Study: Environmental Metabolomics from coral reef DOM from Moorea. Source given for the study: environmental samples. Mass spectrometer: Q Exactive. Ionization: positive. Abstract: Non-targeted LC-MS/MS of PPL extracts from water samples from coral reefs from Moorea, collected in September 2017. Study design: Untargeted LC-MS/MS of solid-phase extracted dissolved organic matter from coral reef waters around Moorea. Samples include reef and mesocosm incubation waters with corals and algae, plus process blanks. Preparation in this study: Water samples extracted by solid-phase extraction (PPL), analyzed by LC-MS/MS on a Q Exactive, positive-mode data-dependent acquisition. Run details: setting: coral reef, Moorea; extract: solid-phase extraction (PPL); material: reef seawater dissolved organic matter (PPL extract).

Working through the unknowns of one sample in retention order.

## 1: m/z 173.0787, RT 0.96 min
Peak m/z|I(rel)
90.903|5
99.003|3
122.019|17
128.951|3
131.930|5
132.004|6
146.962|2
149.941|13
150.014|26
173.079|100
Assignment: Best ion formula, uncertain: C6H14NaO4+. This scan alone may not settle the call.

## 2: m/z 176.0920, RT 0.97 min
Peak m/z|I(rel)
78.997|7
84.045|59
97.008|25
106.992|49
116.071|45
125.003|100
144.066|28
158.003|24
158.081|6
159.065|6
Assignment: Ion C7H14NO4+, likely [M+H]+ of C7H13NO4; structure open. Much of the strong signal is not assigned to this ion.

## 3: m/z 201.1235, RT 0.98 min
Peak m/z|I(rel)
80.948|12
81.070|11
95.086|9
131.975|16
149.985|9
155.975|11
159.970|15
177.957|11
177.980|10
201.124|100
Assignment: Best ion formula, uncertain: C9H17N2O3+. This scan alone may not settle the call.

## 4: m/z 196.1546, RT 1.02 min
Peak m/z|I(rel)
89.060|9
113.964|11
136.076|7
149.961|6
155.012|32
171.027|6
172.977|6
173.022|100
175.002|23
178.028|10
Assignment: Best ion formula, uncertain: C8H22NO4+. This scan alone may not settle the call. Much of the strong signal is not assigned to this ion.

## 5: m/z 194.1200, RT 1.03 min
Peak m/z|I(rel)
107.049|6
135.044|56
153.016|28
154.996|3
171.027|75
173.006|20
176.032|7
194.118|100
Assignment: Best ion formula, uncertain: C11H16NO2+.

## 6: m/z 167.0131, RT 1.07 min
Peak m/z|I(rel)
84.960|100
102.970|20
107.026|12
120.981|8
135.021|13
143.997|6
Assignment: Reads as inorganic or metal-containing ion.

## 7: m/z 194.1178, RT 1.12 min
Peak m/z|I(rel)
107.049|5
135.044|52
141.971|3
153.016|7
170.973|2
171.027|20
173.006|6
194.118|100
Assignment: Composition C11H16NO2+; not identified further. This scan alone may not settle the call.
Annotated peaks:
107.049: C7H7O+ (loss of C4H9NO)
135.044: C8H7O2+ (loss of C3H9N)
194.118: precursor

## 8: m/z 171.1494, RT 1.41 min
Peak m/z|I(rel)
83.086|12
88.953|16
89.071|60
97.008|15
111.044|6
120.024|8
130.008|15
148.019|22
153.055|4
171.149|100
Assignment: Ion C9H19N2O+, likely [M+H]+ of C9H18N2O; structure open.

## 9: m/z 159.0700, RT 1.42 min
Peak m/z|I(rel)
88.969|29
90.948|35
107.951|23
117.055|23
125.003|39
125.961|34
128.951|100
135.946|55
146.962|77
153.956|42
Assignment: Reads as inorganic or metal-containing ion. This scan alone may not settle the call.

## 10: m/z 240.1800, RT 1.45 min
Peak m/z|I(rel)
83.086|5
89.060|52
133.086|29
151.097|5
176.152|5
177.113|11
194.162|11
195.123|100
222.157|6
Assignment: [M+NH4]+ of C10H22O5, probably 3,6,9,12-Tetraoxatetradecan-1-ol, CCOCCOCCOCCOCCO. Likely class: Organooxygen compounds.
Annotated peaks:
83.086: C6H11+
89.060: C4H9O2+
151.097: C6H15O4+ (piece *OCCOCCOCCO)
177.113: C8H17O4+ (loss of C2H9NO)
195.123: C8H19O5+ (loss of C2H7N)
Ranked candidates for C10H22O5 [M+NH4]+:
3,6,9,12-Tetraoxatetradecan-1-ol, CCOCCOCCOCCOCCO (0.71)
none of these (0.29)

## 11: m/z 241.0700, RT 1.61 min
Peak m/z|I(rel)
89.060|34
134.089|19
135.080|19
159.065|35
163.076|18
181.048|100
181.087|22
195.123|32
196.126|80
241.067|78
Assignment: Ion C9H14NaO6+, likely [M+Na]+ of C9H14O6; structure open.

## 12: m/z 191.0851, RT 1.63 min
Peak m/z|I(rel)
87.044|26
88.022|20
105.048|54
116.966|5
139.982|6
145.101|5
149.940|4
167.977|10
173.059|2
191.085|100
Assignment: Ion C7H15N2O2S+, likely [M+H]+ of C7H14N2O2S; structure open. Likely class: Carboxylic acids and derivatives.
Annotated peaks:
87.044: C4H7O2+
88.022: C3H6NS+
105.048: C3H9N2S+ (loss of C4H6O2)
191.085: precursor

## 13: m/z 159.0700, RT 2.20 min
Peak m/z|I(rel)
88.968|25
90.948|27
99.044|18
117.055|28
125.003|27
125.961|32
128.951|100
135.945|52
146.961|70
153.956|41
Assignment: Reads as inorganic or metal-containing ion. This scan alone may not settle the call.

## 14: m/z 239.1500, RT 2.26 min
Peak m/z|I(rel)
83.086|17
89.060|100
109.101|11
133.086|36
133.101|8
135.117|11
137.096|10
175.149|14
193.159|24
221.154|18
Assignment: Tentatively pentaethylene glycol, OCCOCCOCCOCCOCCO or a related isomer (C10H22O6, [M+H]+). This scan alone may not settle the call.
Annotated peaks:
83.086: C6H11+
89.060: C4H9O2+
109.101: C8H13+
133.086: C6H13O3+
137.096: C9H13O+
Ranked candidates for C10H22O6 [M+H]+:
pentaethylene glycol, OCCOCCOCCOCCOCCO (0.42)
none of these (0.58)

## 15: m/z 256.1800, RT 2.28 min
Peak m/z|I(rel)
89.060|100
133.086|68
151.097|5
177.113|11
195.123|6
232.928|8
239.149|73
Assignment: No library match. No confident formula.
